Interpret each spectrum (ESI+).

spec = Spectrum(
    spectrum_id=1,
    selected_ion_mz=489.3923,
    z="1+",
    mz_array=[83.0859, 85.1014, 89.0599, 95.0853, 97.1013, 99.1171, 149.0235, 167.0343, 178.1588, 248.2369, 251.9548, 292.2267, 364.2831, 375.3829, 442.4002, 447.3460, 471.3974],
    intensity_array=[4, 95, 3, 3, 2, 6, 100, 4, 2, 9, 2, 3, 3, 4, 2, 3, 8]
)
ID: Tentative composition C31H53O4+. Eluted at 415 s.
Assigned peaks: 85.1014 = C6H13+; 99.1171 = C7H15+; 149.0235 = C8H5O3+

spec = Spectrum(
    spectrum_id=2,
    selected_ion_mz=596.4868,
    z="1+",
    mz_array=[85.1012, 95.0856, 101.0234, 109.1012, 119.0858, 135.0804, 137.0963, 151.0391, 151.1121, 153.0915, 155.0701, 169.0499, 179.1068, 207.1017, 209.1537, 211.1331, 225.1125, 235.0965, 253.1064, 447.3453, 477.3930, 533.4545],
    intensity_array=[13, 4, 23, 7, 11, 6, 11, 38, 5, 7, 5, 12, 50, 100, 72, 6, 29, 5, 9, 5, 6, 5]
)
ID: Tentative composition C35H66NO6+. Eluted at 416 s.
Assigned peaks: 85.1012 = C6H13+; 95.0856 = C7H11+; 101.0234 = C4H5O3+; 109.1012 = C8H13+; 119.0858 = C9H11+; 135.0804 = C9H11O+; 137.0963 = C9H13O+; 151.0391 = C8H7O3+; 151.1121 = C10H15O+; 153.0915 = C9H13O2+; 155.0701 = C8H11O3+; 169.0499 = C8H9O4+; 179.1068 = C11H15O2+; 207.1017 = C12H15O3+; 209.1537 = C13H21O2+; 211.1331 = C12H19O3+; 225.1125 = C12H17O4+; 235.0965 = C13H15O4+; 253.1064 = C13H17O5+; 477.3930 = C30H53O4+; 533.4545 = C34H61O4+

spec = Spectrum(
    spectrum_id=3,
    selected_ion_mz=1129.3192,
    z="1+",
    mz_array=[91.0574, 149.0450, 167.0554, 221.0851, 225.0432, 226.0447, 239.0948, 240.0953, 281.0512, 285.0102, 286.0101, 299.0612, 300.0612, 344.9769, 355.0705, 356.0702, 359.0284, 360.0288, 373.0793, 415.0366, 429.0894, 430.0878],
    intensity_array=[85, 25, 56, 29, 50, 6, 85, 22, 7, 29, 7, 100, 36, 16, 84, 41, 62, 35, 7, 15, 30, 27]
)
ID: Reads as siloxane background ion. Eluted at 413 s.

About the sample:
Organism or sample type: Amycolatopsis
MS platform: Q-Exactive
Study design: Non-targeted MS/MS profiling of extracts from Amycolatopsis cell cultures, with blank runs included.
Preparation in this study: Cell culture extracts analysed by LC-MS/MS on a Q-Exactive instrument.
Material: cell culture extract
Method: Q-Exactive LC-MS/MS
Study: Amycolatopsis Extracts
Tags: Amycolatopsis, LC-MS/MS, extracts
